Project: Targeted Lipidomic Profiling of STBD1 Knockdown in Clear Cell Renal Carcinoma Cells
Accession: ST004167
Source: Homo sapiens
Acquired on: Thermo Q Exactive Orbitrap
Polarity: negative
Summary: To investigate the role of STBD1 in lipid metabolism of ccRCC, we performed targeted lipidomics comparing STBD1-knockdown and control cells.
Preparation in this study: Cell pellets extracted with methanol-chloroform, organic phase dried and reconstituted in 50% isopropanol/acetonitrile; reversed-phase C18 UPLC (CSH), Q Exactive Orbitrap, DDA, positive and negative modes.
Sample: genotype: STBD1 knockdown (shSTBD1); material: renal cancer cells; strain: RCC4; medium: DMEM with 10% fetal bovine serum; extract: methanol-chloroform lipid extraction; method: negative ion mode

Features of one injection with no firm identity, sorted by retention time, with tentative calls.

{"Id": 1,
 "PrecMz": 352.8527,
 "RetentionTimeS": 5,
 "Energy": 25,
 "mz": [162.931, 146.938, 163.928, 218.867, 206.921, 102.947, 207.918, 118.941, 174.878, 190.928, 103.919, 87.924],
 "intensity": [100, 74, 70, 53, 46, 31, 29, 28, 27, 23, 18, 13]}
Reads as inorganic or metal-containing ion. Confidence 0.80.

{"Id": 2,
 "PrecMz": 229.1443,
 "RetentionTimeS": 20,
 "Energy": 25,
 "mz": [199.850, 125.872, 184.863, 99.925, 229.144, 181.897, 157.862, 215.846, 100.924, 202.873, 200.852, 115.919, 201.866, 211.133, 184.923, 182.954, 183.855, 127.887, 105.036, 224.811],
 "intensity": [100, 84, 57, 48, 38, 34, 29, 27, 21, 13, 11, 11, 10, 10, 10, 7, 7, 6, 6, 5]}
Tentative composition C12H21O4-. This spectrum alone may not be enough to confirm it. Some main peaks are unassigned, so the spectrum may be mixed. The spectrum may be mixed.

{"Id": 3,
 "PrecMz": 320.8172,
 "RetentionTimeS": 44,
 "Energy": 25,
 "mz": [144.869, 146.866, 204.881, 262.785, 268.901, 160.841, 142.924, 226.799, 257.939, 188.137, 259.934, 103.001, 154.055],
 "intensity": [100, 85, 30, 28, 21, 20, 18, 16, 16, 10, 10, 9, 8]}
Reads as inorganic or metal-containing ion. Confidence 0.65.
